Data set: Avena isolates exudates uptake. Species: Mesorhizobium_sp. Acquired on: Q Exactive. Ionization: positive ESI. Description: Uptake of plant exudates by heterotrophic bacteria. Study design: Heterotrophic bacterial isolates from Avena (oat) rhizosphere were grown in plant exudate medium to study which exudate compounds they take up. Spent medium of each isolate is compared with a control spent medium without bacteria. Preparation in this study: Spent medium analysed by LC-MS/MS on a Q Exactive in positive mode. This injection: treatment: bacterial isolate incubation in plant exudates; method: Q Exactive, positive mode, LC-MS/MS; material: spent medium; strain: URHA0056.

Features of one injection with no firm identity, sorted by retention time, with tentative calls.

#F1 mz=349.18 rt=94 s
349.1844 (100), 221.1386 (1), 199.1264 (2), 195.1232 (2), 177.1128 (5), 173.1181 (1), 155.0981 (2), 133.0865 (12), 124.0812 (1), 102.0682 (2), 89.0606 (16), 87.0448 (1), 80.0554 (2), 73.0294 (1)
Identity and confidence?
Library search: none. Formula: undetermined. Low-mass fragments fit 173.1181 C9H17O3+, 133.0865 C6H13O3+, 89.0606 C4H9O2+, 87.0448 C4H7O2+, 73.0294 C3H5O2+.

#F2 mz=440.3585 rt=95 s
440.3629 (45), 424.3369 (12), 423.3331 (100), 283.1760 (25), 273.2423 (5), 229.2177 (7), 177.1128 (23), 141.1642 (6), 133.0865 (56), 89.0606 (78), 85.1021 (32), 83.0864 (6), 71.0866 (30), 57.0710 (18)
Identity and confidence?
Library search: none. Formula: undetermined. Low-mass fragments fit 133.0865 C6H13O3+, 89.0606 C4H9O2+, 85.1021 C6H13+, 83.0864 C6H11+, 71.0866 C5H11+.

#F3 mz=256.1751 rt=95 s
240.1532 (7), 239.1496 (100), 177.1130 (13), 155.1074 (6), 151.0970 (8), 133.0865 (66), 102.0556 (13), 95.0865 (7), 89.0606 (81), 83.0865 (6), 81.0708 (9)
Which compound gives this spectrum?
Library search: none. Formula: undetermined. Low-mass fragments fit 95.0865 C7H11+, 83.0865 C6H11+, 81.0708 C6H9+.
